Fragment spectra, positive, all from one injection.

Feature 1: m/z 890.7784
strong (>30%): 81.070 [C6H9+] 95.085 [C7H11+] 577.516 [C37H69O4+] 617.510 109.101 [C8H13+] 67.054 [C5H7+] 83.085 [C6H11+] 575.503 [C37H67O4+] 69.070 [C5H9+] 71.085 [C5H11+]
Annotation: Best ion formula, uncertain: C55H104NO7+. It comes off at 598 s.

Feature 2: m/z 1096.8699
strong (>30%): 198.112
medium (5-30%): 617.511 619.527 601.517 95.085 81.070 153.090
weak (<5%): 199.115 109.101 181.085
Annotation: Low-mass fragments fit 95.085 C7H11+, 81.070 C6H9+. It comes off at 599 s.

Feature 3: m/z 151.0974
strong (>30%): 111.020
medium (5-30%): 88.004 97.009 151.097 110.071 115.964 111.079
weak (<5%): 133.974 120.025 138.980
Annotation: Best ion formula, uncertain: C7H11N4+. Much of the strong signal is not assigned to this ion. It comes off at 600 s.

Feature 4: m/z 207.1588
strong (>30%): 73.065 [C4H9O+]
medium (5-30%): 115.964 59.049 [C3H7O+] 156.990 133.974 131.106 [C7H15O2+ (loss of C3H8O2)] 184.001 165.113 [C7H17O4+ (loss of C3H6)]
weak (<5%): 57.034 137.082
Annotation: Likely formula C10H22O4 ([M+H]+, ion C10H23O4+). Class: Organooxygen compounds. It comes off at 600 s.
Possible structures for C10H22O4 [M+H]+ (probability): 0.23 COCC(C)OCC(C)OCC(C)O | 0.04 2-[2-(2-methoxypropoxy)propoxy]propan-1-ol, COC(C)COC(C)COC(C)CO | 0.73 something else

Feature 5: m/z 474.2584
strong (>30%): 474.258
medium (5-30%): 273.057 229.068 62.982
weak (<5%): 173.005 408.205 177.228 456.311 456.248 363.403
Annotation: Losses from the precursor: H2O to 456.248. It comes off at 601 s.

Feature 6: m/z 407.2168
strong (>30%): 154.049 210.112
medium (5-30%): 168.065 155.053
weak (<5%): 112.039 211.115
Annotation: Candidate ion formulas, none certain: C21H31N2O6+ (87% of fragment height). Top candidate: [M+H]+ of C21H30N2O6. Under C21H31N2O6+: peaks explained: 210.112 C11H16NO3+, 168.065 C8H10NO3+, 154.049 C7H8NO3+. It comes off at 602 s.

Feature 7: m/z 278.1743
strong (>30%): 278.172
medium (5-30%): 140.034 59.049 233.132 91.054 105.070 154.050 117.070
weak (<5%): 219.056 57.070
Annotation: Low-mass fragments fit 154.050 C7H8NO3+, 140.034 C6H6NO3+, 117.070 C9H9+, 105.070 C8H9+, 91.054 C7H7+, 59.049 C3H7O+, 57.070 C4H9+. It comes off at 603 s.

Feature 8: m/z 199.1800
strong (>30%): 74.096 [C4H12N+] 199.180 [precursor] 158.154 [C9H20NO+ (loss of C2H3N)] 100.075 [C5H10NO+ (loss of C6H13N)]
medium (5-30%): 91.054 [C7H7+] 153.091 159.066 181.085 154.094 142.050
Annotation: Best ion formula, uncertain: C11H23N2O+. Class: Organic carbonic acids and derivatives. It comes off at 604 s.

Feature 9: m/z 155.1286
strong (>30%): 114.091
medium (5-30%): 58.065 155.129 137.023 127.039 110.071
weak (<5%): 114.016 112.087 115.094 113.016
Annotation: Likely formula C7H14N4 ([M+H]+, ion C7H15N4+). It comes off at 604 s.

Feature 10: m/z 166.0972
strong (>30%): 124.087 [C6H10N3+ (loss of C2H2O)] 125.082
medium (5-30%): 166.097 [precursor] 83.060 [C4H7N2+ (loss of C4H5NO)] 125.090 148.086 [C8H10N3+ (loss of H2O)] 122.071 [C6H8N3+ (loss of C2H4O)] 107.060 [C6H7N2+ (loss of C2H5NO)] 150.102 109.076 [C6H9N2+ (loss of C2H3NO)]
Annotation: Likely formula C8H11N3O ([M+H]+, ion C8H12N3O+). It comes off at 606 s.
Possible structures for C8H11N3O [M+H]+ (probability): 0.09 N-(2,5-dimethylpyrimidin-4-yl)acetamide, CC(=O)Nc1nc(C)ncc1C (in silico) | 0.04 CC(=O)Nc1cnc(C)nc1C (in silico) | 0.04 CC(=O)Nc1nc(C)cnc1C (in silico) | 0.83 something else

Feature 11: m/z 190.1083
strong (>30%): 151.097 [C7H11N4+ (loss of C2HN)] 149.082 [C7H9N4+ (loss of C2H3N)] 150.102 [C8H12N3+ (loss of CN2)] 110.071 [C5H8N3+ (loss of C4H4N2)] 111.079 175.097
medium (5-30%): 109.076 [C6H9N2+ (loss of C3H3N3)] 174.054 112.086 [C5H10N3+ (loss of C4H2N2)] 124.087 [C6H10N3+ (loss of C3H2N2)]
Annotation: Best ion formula, uncertain: C9H12N5+. It comes off at 608 s.

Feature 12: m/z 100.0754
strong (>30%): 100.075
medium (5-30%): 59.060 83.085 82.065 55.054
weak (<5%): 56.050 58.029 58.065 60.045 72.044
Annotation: Ion formula C5H10NO+; adduct and structure open. May be an in-source fragment. It comes off at 608 s.

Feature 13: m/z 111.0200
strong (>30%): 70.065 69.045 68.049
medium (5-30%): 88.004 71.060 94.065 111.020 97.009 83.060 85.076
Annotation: No annotation. It comes off at 611 s.

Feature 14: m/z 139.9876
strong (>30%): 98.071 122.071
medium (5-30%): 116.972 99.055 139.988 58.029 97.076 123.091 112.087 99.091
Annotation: No confident match or formula. It comes off at 611 s.

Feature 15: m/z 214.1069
strong (>30%): 214.107 [precursor] 172.096 [C8H14NO3+ (loss of C2H2O)] 88.076 [C4H10NO+]
medium (5-30%): 174.089 173.082
weak (<5%): 196.096 [C10H14NO3+ (loss of H2O)] 131.081 174.127 196.133 57.070 [C4H9+]
Annotation: Best ion formula, uncertain: C10H16NO4+. It comes off at 612 s.

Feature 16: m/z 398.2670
strong (>30%): 200.091 168.102 [C9H14NO2+] 398.269 [precursor] 380.258 [C25H34NO2+ (loss of H2O)]
medium (5-30%): 214.107 156.101 [C8H14NO2+] 213.163 [C16H21+] 182.117 [C10H16NO2+] 225.164 161.132 [C12H17+]
Annotation: Best ion formula, uncertain: C25H36NO3+. It comes off at 612 s.
Possible structures (probability): 0.14 CC1CC(C)C2C(C=CC(C3(C)OC3C)C2C(=O)C2=C(O)C(C(C)C)N(C)C2=O)C1 as [M+H-H2O]+ | 0.04 CC=C(C)C1C(C)=CC2C=CCC(C)C2C1C(O)=C1C(=O)C(C(C)C)N(C)C1=O as [M+H]+ (in silico) | 0.82 something else

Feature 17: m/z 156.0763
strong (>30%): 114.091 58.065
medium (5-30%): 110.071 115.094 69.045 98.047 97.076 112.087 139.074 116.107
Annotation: Ion formula C6H10N3O2+; adduct and structure open. It comes off at 613 s.

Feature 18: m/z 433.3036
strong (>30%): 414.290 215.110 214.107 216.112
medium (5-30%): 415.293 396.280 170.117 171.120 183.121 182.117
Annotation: Low-mass fragments fit 170.117 C9H16NO2+. It comes off at 615 s.

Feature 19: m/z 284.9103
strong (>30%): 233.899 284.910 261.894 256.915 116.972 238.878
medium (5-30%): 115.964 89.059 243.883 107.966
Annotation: Reads as inorganic or metal-containing ion. It comes off at 616 s.

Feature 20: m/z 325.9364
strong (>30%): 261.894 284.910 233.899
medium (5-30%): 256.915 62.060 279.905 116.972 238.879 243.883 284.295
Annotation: Reads as inorganic or metal-containing ion. It comes off at 617 s.

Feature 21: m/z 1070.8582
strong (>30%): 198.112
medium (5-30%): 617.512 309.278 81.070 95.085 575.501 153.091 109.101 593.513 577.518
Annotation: Low-mass fragments fit 109.101 C8H13+, 95.085 C7H11+, 81.070 C6H9+. It comes off at 618 s.

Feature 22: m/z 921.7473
strong (>30%): 921.748 [precursor]
medium (5-30%): 639.493 [C39H68NaO5+] 319.224 [C18H32NaO3+] 81.070 [C6H9+] 95.085 [C7H11+] 321.239 [C18H34NaO3+] 641.507 67.054 [C5H7+] 109.101 [C8H13+] 69.070 [C5H9+]
Annotation: Best ion formula, uncertain: C57H102NaO7+. It comes off at 618 s.

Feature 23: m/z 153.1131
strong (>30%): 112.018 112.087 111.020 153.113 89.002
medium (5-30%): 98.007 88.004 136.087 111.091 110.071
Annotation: Ion formula C7H13N4+; adduct and structure open. A better scan would help confirm this. Much of the strong signal is not assigned to this ion. It comes off at 622 s.

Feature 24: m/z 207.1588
strong (>30%): 73.065 [C4H9O+]
medium (5-30%): 59.049 [C3H7O+] 115.964 156.991 137.081 [C5H13O4+ (loss of C5H10)] 133.975 165.113 166.109 131.107 [C7H15O2+ (loss of C3H8O2)]
weak (<5%): 57.034 [C3H5O+]
Annotation: Best ion formula, uncertain: C10H23O4+. It comes off at 623 s.
Possible structures for C10H22O4 [M+H]+ (probability): 0.22 COCC(C)OCC(C)OCC(C)O | 0.05 2-[2-(2-methoxypropoxy)propoxy]propan-1-ol, COC(C)COC(C)COC(C)CO | 0.73 something else

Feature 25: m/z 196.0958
strong (>30%): 196.096 [precursor]
medium (5-30%): 178.086 [C10H12NO2+ (loss of H2O)] 89.060 [C4H9O2+] 151.097 150.091 [C9H12NO+ (loss of CH2O2)] 137.060 [C8H9O2+ (loss of C2H5NO)] 140.034 [C6H6NO3+ (loss of C4H8)] 179.093 155.092 179.128
Annotation: Best ion formula, uncertain: C10H14NO3+. It comes off at 624 s.

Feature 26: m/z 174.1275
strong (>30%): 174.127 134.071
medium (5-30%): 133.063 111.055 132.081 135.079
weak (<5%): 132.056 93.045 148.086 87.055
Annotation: Best ion formula, uncertain: C12H16N+. This spectrum alone may not be enough to confirm it. It comes off at 625 s.

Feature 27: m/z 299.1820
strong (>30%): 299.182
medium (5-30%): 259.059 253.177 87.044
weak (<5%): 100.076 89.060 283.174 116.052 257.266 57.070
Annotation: Ion formula C14H28NaO5+; adduct and structure open. Another ion of the same compound would help confirm this. It comes off at 626 s.

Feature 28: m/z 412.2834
strong (>30%): 214.107 182.117 [C10H16NO2+] 412.283 [precursor]
medium (5-30%): 394.273 [C26H36NO2+ (loss of H2O)] 170.117 [C9H16NO2+] 213.163 [C16H21+] 225.163 [C17H21+] 196.096 [C10H14NO3+] 143.085 [C11H11+] 231.174 [C16H23O+]
Annotation: Ion formula C26H38NO3+; adduct and structure open. It comes off at 627 s.

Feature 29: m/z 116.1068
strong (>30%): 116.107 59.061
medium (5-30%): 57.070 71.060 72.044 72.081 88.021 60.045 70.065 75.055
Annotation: Ion formula C6H14NO+; adduct and structure open. It comes off at 627 s.

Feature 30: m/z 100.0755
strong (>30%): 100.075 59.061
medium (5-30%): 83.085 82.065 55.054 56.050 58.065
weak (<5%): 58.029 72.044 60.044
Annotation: Ion formula C5H10NO+; adduct and structure open. It comes off at 629 s.

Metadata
MS platform: Q Exactive
Study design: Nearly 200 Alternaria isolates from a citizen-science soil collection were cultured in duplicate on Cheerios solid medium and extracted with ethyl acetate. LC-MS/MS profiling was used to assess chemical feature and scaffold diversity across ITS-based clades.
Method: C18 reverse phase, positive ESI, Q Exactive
Run type: pooled QC
Title: Chemical and Genetic Fungal Diversity
Repository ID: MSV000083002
